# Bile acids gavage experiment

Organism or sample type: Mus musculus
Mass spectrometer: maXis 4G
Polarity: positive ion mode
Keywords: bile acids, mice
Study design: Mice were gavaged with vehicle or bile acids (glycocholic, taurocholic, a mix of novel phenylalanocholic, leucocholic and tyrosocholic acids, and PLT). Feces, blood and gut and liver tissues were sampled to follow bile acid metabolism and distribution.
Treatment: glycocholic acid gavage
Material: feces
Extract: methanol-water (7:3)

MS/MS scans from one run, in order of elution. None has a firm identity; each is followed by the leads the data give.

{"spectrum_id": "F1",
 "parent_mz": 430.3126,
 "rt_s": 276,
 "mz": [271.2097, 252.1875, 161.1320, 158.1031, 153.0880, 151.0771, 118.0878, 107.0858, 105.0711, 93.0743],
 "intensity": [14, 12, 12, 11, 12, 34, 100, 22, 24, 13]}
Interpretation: Fragments with one fitting formula: 107.0858 C8H11+.

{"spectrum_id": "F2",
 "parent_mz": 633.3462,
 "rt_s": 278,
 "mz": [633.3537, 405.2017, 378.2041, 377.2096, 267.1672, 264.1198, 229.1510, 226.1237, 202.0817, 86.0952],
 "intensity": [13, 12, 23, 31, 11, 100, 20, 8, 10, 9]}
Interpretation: Fragments with one fitting formula: 86.0952 C5H12N+.

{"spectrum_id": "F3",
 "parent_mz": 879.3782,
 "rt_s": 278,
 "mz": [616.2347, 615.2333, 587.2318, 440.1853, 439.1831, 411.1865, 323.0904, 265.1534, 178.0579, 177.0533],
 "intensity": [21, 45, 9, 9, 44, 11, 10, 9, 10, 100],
 "ion": ["", "", "", "", "", "", "", "C14H21N2O3+", "", ""]}
Interpretation: Ion C48H55N4O12+, likely [M+H]+ of C48H54N4O12; structure open. Estimated probability 0.73.

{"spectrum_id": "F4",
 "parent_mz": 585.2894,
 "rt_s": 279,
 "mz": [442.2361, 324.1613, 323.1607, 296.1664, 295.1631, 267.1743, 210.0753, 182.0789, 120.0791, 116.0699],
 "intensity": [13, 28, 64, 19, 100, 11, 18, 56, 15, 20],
 "ion": ["", "", "C16H23N2O5+", "", "", "C19H23O+", "C10H12NO4+", "", "", "C5H10NO2+"]}
Interpretation: Ion C30H41N4O8+, likely [M+H]+ of C30H40N4O8; structure open. A better scan would help confirm this. Estimated probability 0.71.

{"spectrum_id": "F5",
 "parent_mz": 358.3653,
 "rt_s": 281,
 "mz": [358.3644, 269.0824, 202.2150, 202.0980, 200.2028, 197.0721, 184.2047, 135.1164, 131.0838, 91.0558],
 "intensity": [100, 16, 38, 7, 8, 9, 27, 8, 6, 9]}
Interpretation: Ion formula probably C22H48NO2+.

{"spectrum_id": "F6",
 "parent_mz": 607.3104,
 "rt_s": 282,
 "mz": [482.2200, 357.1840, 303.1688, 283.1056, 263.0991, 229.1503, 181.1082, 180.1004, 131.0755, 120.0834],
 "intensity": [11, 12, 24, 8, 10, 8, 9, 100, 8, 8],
 "ion": ["", "C25H25O2+", "", "", "C8H15N4O6+", "", "", "", "", ""]}
Interpretation: Ion C33H43N4O7+, likely [M+H]+ of C33H42N4O7; structure open. Class: Tetrapyrroles and derivatives. A better scan would help confirm this. Estimated probability 0.83.

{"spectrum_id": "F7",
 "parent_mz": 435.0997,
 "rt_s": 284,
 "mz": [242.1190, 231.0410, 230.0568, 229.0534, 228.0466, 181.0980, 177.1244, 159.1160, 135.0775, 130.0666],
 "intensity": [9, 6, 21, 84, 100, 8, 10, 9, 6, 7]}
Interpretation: No annotation.

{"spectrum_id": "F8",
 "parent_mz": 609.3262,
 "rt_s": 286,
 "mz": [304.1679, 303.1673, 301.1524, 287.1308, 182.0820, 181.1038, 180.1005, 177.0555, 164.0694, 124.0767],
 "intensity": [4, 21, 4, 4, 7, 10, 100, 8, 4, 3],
 "ion": ["", "", "", "", "C9H12NO3+", "", "", "C10H9O3+", "", ""]}
Interpretation: Ion C33H45N4O7+, likely [M+H]+ of C33H44N4O7; structure open. Class: Tetrapyrroles and derivatives. Estimated probability 0.80.
Structure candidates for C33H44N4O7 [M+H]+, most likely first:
- CCC1=C(C)C(Cc2[nH]c(Cc3[nH]c(CC4NC(=O)C(C)=C4CCO)c(C)c3CCC(=O)O)c(CCC(=O)O)c2C)NC1=O 30%
- CC=C1C(=O)NC(Cc2[nH]c(Cc3[nH]c(=CC4NC(=O)C(C)C4CC)c(=CO)c3CCC(=O)O)c(CCC(=O)O)c2C)C1C 4%
- CCC1C(=O)NC(Cc2[nH]c(Cc3[nH]c(C=C4NC(=O)C(C)C4CC)c(C)c3CCC(=O)O)c(CCC(=O)O)c2C)C1=CO 4%
- something else 62%

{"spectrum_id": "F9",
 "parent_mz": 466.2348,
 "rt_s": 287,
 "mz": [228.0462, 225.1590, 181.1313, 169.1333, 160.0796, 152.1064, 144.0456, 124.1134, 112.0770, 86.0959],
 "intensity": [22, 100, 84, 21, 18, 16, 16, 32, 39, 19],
 "ion": ["", "C12H21N2O2+", "", "C9H17N2O+", "C7H14NOS+", "C9H14NO+", "C9H6NO+", "C8H14N+", "C6H10NO+", "C5H12N+"]}
Interpretation: Ion C23H36N3O5S+, likely [M+H]+ of C23H35N3O5S; structure open. A better scan would help confirm this. Estimated probability 0.85.

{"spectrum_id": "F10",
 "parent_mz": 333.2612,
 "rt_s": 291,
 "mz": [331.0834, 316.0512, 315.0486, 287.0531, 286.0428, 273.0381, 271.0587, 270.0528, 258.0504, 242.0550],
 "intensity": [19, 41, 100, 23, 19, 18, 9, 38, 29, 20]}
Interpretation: Composition C18H37O5+; not identified further. A better scan would help confirm this. Some main peaks are unassigned, so the spectrum may be mixed.

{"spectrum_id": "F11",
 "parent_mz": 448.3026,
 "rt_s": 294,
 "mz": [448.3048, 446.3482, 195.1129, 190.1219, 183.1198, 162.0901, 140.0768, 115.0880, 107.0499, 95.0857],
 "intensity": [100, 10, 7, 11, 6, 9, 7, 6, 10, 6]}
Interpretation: Composition C26H42NO5+; not identified further. A better scan would help confirm this.

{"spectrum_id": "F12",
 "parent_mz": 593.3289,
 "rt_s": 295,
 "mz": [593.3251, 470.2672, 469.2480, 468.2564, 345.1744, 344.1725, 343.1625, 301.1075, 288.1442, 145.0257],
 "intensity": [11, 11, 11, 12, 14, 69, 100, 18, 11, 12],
 "ion": ["", "", "", "C31H34NO3+", "", "", "", "", "C13H22NO6+", "C4H5N2O4+"]}
Interpretation: Ion C33H45N4O6+, likely [M+H]+ of C33H44N4O6; structure open. A better scan would help confirm this. Estimated probability 0.82.
Structure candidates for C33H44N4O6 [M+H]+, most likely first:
- CCC1=C(C)C(=O)NC1CC1=NC(=Cc2[nH]c(CC3NC(=O)C(CC)C3C)c(C)c2CCC(=O)O)C(CCC(=O)O)=C1C (in silico) 10%
- CCC=C(C)C(Cc1[nH]c(C=C2N=C(CC3NC(=O)C(C)=C3CC)C(C)=C2CCC(=O)O)c(CCC(=O)O)c1C)NC=O 3%
- something else 87%

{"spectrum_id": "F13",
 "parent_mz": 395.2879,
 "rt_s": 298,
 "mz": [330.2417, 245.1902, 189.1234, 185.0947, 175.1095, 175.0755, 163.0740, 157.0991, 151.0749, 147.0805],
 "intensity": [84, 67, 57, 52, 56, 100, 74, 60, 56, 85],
 "ion": ["C21H32NO2+", "C17H25O+", "C8H17N2O3+", "C13H13O+", "", "C11H11O2+", "C10H11O2+", "", "C9H11O2+", "C10H11O+"]}
Interpretation: Ion formula probably C22H39N2O4+. Possibly formed in the source. Estimated probability 0.73.

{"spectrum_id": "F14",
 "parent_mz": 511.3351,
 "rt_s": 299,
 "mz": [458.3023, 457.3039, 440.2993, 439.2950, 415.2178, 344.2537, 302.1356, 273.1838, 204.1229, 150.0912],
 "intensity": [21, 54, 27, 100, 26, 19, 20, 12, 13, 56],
 "ion": ["", "C27H41N2O4+", "", "C27H39N2O3+", "", "", "", "C18H25O2+", "C9H18NO4+", "C9H12NO+"]}
Interpretation: Ion C27H47N2O7+, likely [M+H]+ of C27H46N2O7; structure open. A better scan would help confirm this. Estimated probability 0.73.

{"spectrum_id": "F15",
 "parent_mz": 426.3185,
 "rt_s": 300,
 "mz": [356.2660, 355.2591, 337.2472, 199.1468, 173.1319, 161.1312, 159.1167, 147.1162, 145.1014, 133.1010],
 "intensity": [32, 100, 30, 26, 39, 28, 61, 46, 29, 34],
 "ion": ["", "", "", "C15H19+", "C13H17+", "C12H17+", "C12H15+", "C11H15+", "C11H13+", "C10H13+"]}
Interpretation: Composition C24H44NO5+; not identified further. Class: Steroids and steroid derivatives. Estimated probability 1.00.

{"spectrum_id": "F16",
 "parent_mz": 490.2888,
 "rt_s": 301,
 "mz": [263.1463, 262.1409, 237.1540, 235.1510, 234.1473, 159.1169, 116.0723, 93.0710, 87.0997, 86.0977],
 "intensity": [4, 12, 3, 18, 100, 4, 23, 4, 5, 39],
 "ion": ["", "", "", "", "C14H20NO2+", "C12H15+", "", "", "", "C5H12N+"]}
Interpretation: Ion formula probably C26H40N3O6+. A better scan would help confirm this. Estimated probability 0.82.

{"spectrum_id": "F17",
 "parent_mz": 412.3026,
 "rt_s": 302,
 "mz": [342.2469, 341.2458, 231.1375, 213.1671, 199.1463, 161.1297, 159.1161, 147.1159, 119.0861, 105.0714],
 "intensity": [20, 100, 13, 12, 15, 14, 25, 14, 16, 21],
 "ion": ["", "C23H33O2+", "", "", "C15H19+", "", "C12H15+", "C11H15+", "C9H11+", ""]}
Interpretation: Likely Norcholic acid, CC(CC(=O)O)C1CCC2C3C(O)CC4CC(O)CCC4(C)C3CC(O)C12C or a close isomer (C23H38O5, [M+NH4]+). Class: Steroids and steroid derivatives. Estimated probability 0.85.
Structure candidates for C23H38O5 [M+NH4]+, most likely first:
- Norcholic acid, CC(CC(=O)O)C1CCC2C3C(O)CC4CC(O)CCC4(C)C3CC(O)C12C 50%
- CC(CCC(=O)O)C1CCC2C1C(O)CC1C2C(O)CC2CC(O)CCC21C 8%
- CC(CCC(=O)O)C1CCC2C3C(O)CC4CC(O)CCC4C3CC(O)C12C 5%
- Noravicholic acid, CC(CC(=O)O)C1C(O)CC2C3C(O)CC4CC(O)CCC4(C)C3CCC21C 4%
- CC(CCC(=O)O)C1C(O)CC2C1CCC1C2C(O)CC2CC(O)CCC21C 4%
- something else 29%

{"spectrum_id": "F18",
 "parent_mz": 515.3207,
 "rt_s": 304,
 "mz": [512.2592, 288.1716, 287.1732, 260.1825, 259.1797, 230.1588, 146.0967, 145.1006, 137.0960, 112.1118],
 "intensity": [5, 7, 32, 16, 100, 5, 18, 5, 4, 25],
 "ion": ["", "C16H22N3O2+", "", "", "C16H23N2O+", "", "C10H12N+", "C11H13+", "C9H13O+", "C7H14N+"]}
Interpretation: Ion C28H43N4O5+, likely [M+H]+ of C28H42N4O5; structure open. Class: Carboxylic acids and derivatives. Estimated probability 0.81.

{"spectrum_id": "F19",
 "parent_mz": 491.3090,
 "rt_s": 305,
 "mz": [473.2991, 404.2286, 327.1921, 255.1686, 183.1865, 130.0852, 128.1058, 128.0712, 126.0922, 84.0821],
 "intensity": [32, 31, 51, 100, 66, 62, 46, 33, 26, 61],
 "ion": ["C27H41N2O5+", "", "", "C13H23N2O3+", "C11H23N2+", "C6H12NO2+", "C7H14NO+", "C6H10NO2+", "C7H12NO+", "C5H10N+"]}
Interpretation: Ion formula probably C27H43N2O6+. Estimated probability 0.69.

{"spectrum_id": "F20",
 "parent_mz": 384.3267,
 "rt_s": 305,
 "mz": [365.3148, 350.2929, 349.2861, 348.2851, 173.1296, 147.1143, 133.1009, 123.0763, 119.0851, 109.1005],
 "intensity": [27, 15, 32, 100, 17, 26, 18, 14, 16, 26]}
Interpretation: Fragments with one fitting formula: 133.1009 C10H13+.

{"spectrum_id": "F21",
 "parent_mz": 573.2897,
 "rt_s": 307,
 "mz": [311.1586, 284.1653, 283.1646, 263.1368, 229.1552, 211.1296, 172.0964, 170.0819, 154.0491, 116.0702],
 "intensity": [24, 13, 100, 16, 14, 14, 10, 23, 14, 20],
 "ion": ["", "", "C14H23N2O4+", "", "C11H21N2O3+", "C7H19N2O5+", "C8H14NO3+", "C8H12NO3+", "C7H8NO3+", "C5H10NO2+"]}
Interpretation: Ion formula probably C29H41N4O8+. A better scan would help confirm this. Estimated probability 0.71.

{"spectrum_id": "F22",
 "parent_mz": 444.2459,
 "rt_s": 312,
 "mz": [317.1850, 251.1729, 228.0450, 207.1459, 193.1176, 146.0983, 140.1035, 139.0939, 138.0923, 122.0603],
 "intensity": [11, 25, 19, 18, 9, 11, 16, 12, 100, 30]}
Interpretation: Fragments with one fitting formula: 138.0923 C8H12NO+.

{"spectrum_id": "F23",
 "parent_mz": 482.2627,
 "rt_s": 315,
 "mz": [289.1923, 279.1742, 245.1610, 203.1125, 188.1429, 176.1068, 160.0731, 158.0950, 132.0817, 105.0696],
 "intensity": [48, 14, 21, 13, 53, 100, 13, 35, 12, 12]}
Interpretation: Fragments with one fitting formula: 132.0817 C9H10N+.

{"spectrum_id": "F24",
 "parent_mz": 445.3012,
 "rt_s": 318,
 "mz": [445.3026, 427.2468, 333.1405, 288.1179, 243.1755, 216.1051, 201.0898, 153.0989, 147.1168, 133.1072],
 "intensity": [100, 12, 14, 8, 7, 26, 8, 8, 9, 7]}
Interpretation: Fragments with one fitting formula: 147.1168 C11H15+.

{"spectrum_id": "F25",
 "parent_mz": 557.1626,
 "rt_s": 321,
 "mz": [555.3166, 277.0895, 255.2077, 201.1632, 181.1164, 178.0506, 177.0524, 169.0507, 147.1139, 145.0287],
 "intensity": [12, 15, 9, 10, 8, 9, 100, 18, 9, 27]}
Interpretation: Ion formula probably C28H29O12+. A better scan would help confirm this. Some main peaks are unassigned, so the spectrum may be mixed.

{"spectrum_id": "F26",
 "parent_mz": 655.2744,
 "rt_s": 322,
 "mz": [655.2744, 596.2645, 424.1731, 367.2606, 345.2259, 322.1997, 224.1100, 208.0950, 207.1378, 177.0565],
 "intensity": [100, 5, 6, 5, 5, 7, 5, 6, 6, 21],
 "ion": ["C36H39N4O8+ (precursor)", "", "", "", "", "", "", "", "C13H19O2+", ""]}
Interpretation: Ion formula probably C36H39N4O8+. A better scan would help confirm this. Estimated probability 0.76.

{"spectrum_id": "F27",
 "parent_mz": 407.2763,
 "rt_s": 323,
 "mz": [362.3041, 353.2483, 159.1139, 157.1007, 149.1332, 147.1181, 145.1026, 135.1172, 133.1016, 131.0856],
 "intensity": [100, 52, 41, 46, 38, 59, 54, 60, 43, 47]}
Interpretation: Ion C24H39O5+, likely [M+H]+ of C24H38O5; structure open.

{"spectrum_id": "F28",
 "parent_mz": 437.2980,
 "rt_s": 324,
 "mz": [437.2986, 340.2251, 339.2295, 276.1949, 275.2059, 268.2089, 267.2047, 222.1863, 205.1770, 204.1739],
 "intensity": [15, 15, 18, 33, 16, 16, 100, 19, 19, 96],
 "ion": ["C24H41N2O5+ (precursor)", "C22H30NO2+", "", "C17H26NO2+", "", "", "C15H27N2O2+", "C14H24NO+", "", "C14H22N+"]}
Interpretation: Ion formula probably C24H41N2O5+. A better scan would help confirm this. Estimated probability 0.71.

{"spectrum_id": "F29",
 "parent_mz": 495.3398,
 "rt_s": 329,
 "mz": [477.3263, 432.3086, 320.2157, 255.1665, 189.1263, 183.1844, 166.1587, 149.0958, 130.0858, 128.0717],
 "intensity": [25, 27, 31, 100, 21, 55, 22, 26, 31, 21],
 "ion": ["", "C26H42NO4+", "", "", "C13H17O+", "C11H23N2+", "C11H20N+", "C10H13O+", "C6H12NO2+", "C6H10NO2+"]}
Interpretation: Ion formula probably C27H47N2O6+. Estimated probability 0.83.

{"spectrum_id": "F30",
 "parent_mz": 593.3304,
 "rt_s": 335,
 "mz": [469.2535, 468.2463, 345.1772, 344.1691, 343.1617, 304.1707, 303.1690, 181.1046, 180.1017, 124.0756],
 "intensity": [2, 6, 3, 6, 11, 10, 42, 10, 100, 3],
 "ion": ["", "C26H34N3O5+", "", "", "", "", "C17H23N2O3+", "", "C10H14NO2+", ""]}
Interpretation: Tentatively Urobilinogen, CCC1=C(C)C(Cc2[nH]c(Cc3[nH]c(CC4NC(=O)C(C)=C4CC)c(C)c3CCC(=O)O)c(CCC(=O)O)c2C)NC1=O (C33H44N4O6, [M+H]+). Estimated probability 0.65.
Structure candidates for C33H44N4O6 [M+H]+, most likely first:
- Urobilinogen, CCC1=C(C)C(Cc2[nH]c(Cc3[nH]c(CC4NC(=O)C(C)=C4CC)c(C)c3CCC(=O)O)c(CCC(=O)O)c2C)NC1=O 65%
- CCC1=C(C)C(Cc2[nH]c(Cc3[nH]c(CC4NC(=O)C(CC)=C4C)c(C)c3CCC(=O)O)c(CCC(=O)O)c2C)NC1=O 6%
- something else 29%
